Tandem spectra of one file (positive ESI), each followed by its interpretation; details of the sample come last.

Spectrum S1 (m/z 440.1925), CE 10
mz[440.191]=26.00 <precursor>,mz[427.053]=2.26,mz[417.099]=11.28,mz[406.315]=2.32,mz[399.087]=6.70,mz[333.227]=2.55,mz[288.240]=3.03,mz[264.160]=100.00 <C15H22NO3+>,mz[264.124]=4.89 <C14H18NO4+>,mz[254.764]=2.26,mz[247.097]=9.90 <C14H15O4+>,mz[212.901]=2.68,mz[123.886]=2.33,mz[114.066]=4.20,mz[72.022]=2.66,mz[58.900]=2.41
Call: Ion C21H30NO9+, likely [M+H]+ of C21H29NO9; structure open. Class: Organooxygen compounds. This scan alone may not settle the call. (p = 0.89).
Possible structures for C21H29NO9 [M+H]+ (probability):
- O=C(O)C1OC(Oc2cc(CCCCC(=O)N3CCCC3)ccc2O)C(O)C(O)C1O (in silico) (7%)
- O=C(O)C1OC(Oc2ccc(CCCCC(=O)N3CCCC3)cc2O)C(O)C(O)C1O (in silico) (6%)
- none of these (87%)

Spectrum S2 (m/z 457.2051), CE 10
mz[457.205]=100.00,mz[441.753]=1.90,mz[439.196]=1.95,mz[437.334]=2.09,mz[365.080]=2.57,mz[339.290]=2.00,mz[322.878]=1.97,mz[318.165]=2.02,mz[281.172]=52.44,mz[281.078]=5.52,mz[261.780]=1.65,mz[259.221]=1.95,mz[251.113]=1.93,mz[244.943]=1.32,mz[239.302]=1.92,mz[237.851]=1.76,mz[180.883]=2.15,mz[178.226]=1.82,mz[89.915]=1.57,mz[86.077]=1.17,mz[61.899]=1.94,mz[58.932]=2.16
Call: Neutral losses: C6H8O6 to 281.172. No formula scored well. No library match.

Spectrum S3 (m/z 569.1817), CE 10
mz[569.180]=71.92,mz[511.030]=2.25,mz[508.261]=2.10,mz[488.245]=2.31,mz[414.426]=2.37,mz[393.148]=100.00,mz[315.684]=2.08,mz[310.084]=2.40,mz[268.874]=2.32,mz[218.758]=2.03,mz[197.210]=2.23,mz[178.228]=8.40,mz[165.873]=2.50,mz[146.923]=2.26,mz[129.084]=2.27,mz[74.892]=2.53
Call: Neutral losses: C6H8O6 to 393.148. Ranked ion formulas (unconfirmed): C33H29O9+ (score 0.09, explains 30%). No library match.

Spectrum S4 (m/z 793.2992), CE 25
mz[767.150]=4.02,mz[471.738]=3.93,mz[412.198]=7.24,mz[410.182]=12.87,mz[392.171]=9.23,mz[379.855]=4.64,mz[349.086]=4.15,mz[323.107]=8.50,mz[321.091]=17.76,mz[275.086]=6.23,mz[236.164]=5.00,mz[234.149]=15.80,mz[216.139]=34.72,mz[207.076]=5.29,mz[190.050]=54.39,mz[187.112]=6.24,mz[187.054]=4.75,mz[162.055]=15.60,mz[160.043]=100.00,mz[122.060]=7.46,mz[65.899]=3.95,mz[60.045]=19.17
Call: Small ions: 122.060 C7H8NO+, 60.045 C2H6NO+. No formula scored well. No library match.

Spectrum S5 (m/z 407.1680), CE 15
mz[407.167]=100.00 <precursor>,mz[402.038]=1.49,mz[378.706]=1.30,mz[343.241]=1.28,mz[272.943]=1.24,mz[269.862]=1.25,mz[264.871]=1.31,mz[231.135]=33.79 <C13H20NaO2+>,mz[231.113]=8.02,mz[231.100]=19.14 <C12H16NaO3+>,mz[219.835]=1.13,mz[213.089]=1.16,mz[196.141]=1.61,mz[174.844]=1.18,mz[134.107]=0.72,mz[93.899]=0.75
Call: Ion C19H28NaO8+, likely [M+Na]+ of C19H28O8; structure open. This scan alone may not settle the call. (p = 0.72).

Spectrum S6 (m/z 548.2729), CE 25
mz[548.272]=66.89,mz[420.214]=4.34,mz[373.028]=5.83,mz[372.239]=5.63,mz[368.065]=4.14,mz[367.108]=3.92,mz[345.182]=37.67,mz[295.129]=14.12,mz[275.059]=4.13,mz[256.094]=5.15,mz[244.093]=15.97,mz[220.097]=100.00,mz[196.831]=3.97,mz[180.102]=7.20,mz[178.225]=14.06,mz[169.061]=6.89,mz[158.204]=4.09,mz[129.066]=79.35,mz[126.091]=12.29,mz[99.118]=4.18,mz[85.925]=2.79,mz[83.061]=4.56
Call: Small ions: 169.061 C7H9N2O3+, 129.066 C5H9N2O2+, 126.091 C7H12NO+. No formula scored well. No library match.

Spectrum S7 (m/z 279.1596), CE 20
mz[279.157]=29.42 <precursor>,mz[261.148]=18.70 <C16H21O3+>,mz[261.112]=7.24,mz[257.070]=5.79,mz[256.908]=15.32,mz[251.080]=8.38,mz[243.138]=7.24 <C16H19O2+>,mz[233.153]=5.22 <C15H21O2+>,mz[233.070]=32.13,mz[228.913]=7.18,mz[221.117]=4.56 <C13H17O3+>,mz[219.138]=3.56,mz[215.143]=4.27 <C15H19O+>,mz[197.133]=6.51 <C15H17+>,mz[183.117]=4.17 <C14H15+>,mz[159.117]=5.09 <C12H15+>,mz[151.075]=4.29 <C9H11O2+>,mz[149.023]=100.00 <C8H5O3+>,mz[135.080]=3.73,mz[95.085]=6.88 <C7H11+>,mz[80.948]=5.24,mz[57.070]=4.98 <C4H9+>
Call: Ion C16H23O4+, likely [M+H]+ of C16H22O4; structure open. (p = 0.81).
Possible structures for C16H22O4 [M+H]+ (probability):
- O=C1CCC2(CC1)OOC1(O2)C2CC3CC(C2)CC1C3 (15%)
- Dibutyl phthalate, CCCCOC(=O)c1ccccc1C(=O)OCCCC (5%)
- none of these (80%)

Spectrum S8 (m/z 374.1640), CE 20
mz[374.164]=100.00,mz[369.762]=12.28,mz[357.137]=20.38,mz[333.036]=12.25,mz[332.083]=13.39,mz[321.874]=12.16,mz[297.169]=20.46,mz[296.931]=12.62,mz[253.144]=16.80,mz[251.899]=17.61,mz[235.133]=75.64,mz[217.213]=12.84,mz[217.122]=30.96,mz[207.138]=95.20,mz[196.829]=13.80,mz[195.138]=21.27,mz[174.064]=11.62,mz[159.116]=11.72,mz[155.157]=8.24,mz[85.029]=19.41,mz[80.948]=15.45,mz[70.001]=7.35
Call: Neutral losses: NH3 to 357.137. Ranked ion formulas (unconfirmed): C17H28NO6S+ (score 0.58, explains 52%); C20H25ClN3O2+ (score 0.24, explains 42%). Under C17H28NO6S+: assigned ions: 357.137 C17H25O6S+, 297.169 C16H25O5+, 253.144 C14H21O4+, 235.133 C14H19O3+, 217.122 C14H17O2+, 207.138 C13H19O2+, 195.138 C12H19O2+, 85.029 C4H5O2+. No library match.

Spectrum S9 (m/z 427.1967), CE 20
mz[427.196]=4.35 <precursor>,mz[409.186]=3.65,mz[311.117]=2.66,mz[269.106]=2.60,mz[251.163]=7.32,mz[251.126]=13.71,mz[233.154]=100.00 <C15H21O2+>
Call: Composition C21H31O9+; not identified further. This scan alone may not settle the call. (p = 0.95).

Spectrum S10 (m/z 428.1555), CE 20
mz[334.330]=2.81,mz[321.705]=2.84,mz[312.041]=3.43,mz[304.856]=2.70,mz[299.061]=4.82,mz[297.171]=2.86,mz[290.103]=5.53 <C15H16NO5+>,mz[285.091]=6.57,mz[252.123]=49.07 <C13H18NO4+>,mz[252.101]=3.32,mz[235.098]=8.02 <C13H15O4+>,mz[220.918]=2.84,mz[217.086]=100.00 <C13H13O3+>,mz[189.091]=40.92 <C12H13O2+>,mz[183.233]=3.06,mz[165.091]=7.40 <C10H13O2+>,mz[159.117]=4.03 <C12H15+>,mz[147.065]=4.11 <C6H11O4+>,mz[146.887]=3.07,mz[141.018]=7.92 <C6H5O4+>,mz[106.114]=2.84,mz[85.028]=3.01
Call: Ion formula probably C19H26NO10+. (p = 0.54).

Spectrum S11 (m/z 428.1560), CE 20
mz[428.160]=3.99 <precursor>,mz[426.086]=2.58,mz[367.945]=2.59,mz[353.380]=2.80,mz[327.913]=2.66,mz[302.707]=2.30,mz[301.860]=2.73,mz[252.123]=53.76 <C13H18NO4+>,mz[236.068]=2.75,mz[235.097]=9.39 <C13H15O4+>,mz[217.086]=100.00 <C13H13O3+>,mz[189.091]=45.73 <C12H13O2+>,mz[159.880]=2.88,mz[159.029]=5.69 <C6H7O5+>,mz[141.018]=8.51 <C6H5O4+>,mz[85.028]=2.54
Call: Ion formula probably C19H26NO10+. (p = 0.54).

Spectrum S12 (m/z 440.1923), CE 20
mz[417.098]=2.37,mz[264.160]=100.00 <C15H22NO3+>,mz[247.097]=3.46
Call: Ion C21H30NO9+, likely [M+H]+ of C21H29NO9; structure open. This scan alone may not settle the call. (p = 0.89).
Possible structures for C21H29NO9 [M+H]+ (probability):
- O=C(O)C1OC(Oc2cc(CCCCC(=O)N3CCCC3)ccc2O)C(O)C(O)C1O (in silico) (7%)
- O=C(O)C1OC(Oc2ccc(CCCCC(=O)N3CCCC3)cc2O)C(O)C(O)C1O (in silico) (6%)
- none of these (87%)

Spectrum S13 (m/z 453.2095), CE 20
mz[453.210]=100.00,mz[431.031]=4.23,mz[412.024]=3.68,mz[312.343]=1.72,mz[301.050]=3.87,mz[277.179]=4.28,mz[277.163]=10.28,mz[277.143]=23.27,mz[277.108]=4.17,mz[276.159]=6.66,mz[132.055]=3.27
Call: Small ions: 132.055 C7H6N3+. Ranked ion formulas (unconfirmed): C19H29N6O7+ (score 0.11, explains 69%). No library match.

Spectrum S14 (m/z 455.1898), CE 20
mz[455.188]=13.15 <precursor>,mz[367.070]=2.50,mz[349.060]=2.50,mz[347.081]=3.60,mz[321.065]=3.21,mz[279.194]=2.72,mz[279.157]=100.00 <C14H24NaO4+>
Call: Ion C20H32NaO10+, likely [M+Na]+ of C20H32O10; structure open. This scan alone may not settle the call. (p = 0.77).

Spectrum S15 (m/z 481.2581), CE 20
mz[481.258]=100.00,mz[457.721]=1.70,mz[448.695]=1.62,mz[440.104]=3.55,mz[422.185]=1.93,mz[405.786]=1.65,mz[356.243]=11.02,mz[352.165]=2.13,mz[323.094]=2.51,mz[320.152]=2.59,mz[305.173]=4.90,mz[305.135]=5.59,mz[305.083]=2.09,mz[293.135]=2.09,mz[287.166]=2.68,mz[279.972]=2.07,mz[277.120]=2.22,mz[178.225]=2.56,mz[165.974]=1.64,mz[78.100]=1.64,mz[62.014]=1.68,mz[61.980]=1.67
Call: Composition C21H41N2O8S+; not identified further. This scan alone may not settle the call.

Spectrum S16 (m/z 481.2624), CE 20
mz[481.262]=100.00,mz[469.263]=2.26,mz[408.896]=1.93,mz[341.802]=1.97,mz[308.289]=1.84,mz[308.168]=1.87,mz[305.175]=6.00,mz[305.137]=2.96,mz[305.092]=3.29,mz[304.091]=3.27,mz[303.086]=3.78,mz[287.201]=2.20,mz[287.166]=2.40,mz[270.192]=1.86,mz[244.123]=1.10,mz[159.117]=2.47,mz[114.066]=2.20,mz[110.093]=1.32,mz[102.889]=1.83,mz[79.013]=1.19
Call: Small ions: 159.117 C12H15+, 114.066 C4H8N3O+. No formula scored well. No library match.

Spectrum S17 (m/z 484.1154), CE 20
mz[484.116]=100.00 <precursor>,mz[364.073]=5.62 <C17H15N3NaO3S+>,mz[340.075]=8.01 <C17H14N3O3S+>,mz[322.065]=5.97,mz[318.032]=2.18 <C15H9N3NaO2S+>,mz[296.082]=2.45 <C19H10N3O+>,mz[278.073]=2.76 <C14H13N3NaS+>,mz[219.890]=2.64,mz[218.248]=2.46,mz[155.993]=1.70,mz[138.919]=2.89,mz[81.883]=2.74
Call: Ion formula probably C21H23N3NaO7S+. (p = 0.58).

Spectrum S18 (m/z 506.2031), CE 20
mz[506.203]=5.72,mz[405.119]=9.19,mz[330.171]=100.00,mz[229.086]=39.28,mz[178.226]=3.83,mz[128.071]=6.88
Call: Neutral losses: C6H8O6 to 330.171. Small ions: 128.071 C6H10NO2+. No formula scored well. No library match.

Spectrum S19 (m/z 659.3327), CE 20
mz[659.333]=100.00 <precursor>,mz[517.377]=3.34,mz[478.224]=6.27 <C28H32NO6+>,mz[443.109]=2.94,mz[401.849]=3.15,mz[368.138]=3.48,mz[330.171]=4.43 <C19H24NO4+>,mz[258.255]=3.11,mz[182.118]=83.79 <C10H16NO2+>,mz[140.116]=3.33,mz[131.861]=2.82,mz[72.935]=1.86
Call: Ion C38H47N2O8+, likely [M+H]+ of C38H46N2O8; structure open. (p = 0.84).
Possible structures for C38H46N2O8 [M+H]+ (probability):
- COC(=O)C1C(OC(=O)C2C(c3ccccc3)C(C(=O)OC3CC4CCC(C3C(=O)OC)N4C)C2c2ccccc2)CC2CCC1N2C (20%)
- COC(=O)C1C(OC(=O)C2C(C(=O)OC3CC4CCC(C3C(=O)OC)N4C)C(c3ccccc3)C2c2ccccc2)CC2CCC1N2C (17%)
- none of these (63%)

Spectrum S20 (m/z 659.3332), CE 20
mz[659.333]=100.00 <precursor>,mz[601.475]=2.97,mz[593.613]=3.17,mz[545.081]=2.93,mz[478.223]=5.35 <C28H32NO6+>,mz[468.456]=3.48,mz[330.171]=5.83 <C19H24NO4+>,mz[322.220]=1.66,mz[313.298]=2.74,mz[309.212]=3.41,mz[303.824]=3.39,mz[289.812]=3.67,mz[228.804]=2.67,mz[222.815]=3.62,mz[196.050]=3.02,mz[182.118]=78.71 <C10H16NO2+>,mz[116.147]=3.30,mz[108.966]=2.06,mz[101.857]=2.90
Call: Tentatively Methylecgonine cinnamate, COC(=O)C1C(OC(=O)C=Cc2ccccc2)CC2CCC1N2C (C19H23NO4, [2M+H]+). This ion alone may not settle the call. (p = 0.61).

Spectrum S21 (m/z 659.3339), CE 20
mz[659.334]=100.00 <precursor>,mz[634.975]=3.66,mz[481.568]=3.31,mz[478.227]=6.40,mz[459.348]=3.45,mz[383.286]=4.29,mz[360.799]=3.90,mz[357.690]=3.81,mz[330.172]=6.06,mz[248.154]=3.86,mz[195.885]=3.79,mz[182.118]=94.92 <C10H16NO2+>,mz[178.225]=6.12,mz[148.118]=4.32,mz[111.875]=2.15,mz[110.918]=2.15,mz[101.857]=4.10
Call: Tentatively Methylecgonine cinnamate, COC(=O)C1C(OC(=O)C=Cc2ccccc2)CC2CCC1N2C (C19H23NO4, [2M+H]+). This ion alone may not settle the call. (p = 0.61).

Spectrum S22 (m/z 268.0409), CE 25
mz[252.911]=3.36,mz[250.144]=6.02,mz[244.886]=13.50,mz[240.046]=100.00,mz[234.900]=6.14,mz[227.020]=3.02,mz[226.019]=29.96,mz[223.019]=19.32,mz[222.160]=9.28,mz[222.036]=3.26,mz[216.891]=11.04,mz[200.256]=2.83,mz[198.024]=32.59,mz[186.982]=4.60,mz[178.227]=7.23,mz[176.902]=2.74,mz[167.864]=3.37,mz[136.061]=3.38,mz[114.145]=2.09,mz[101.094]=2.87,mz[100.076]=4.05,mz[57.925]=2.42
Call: Neutral losses: CO to 240.046, CH3NO to 223.019. No formula scored well. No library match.

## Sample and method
Species named by the depositors: Homo sapiens
Dataset: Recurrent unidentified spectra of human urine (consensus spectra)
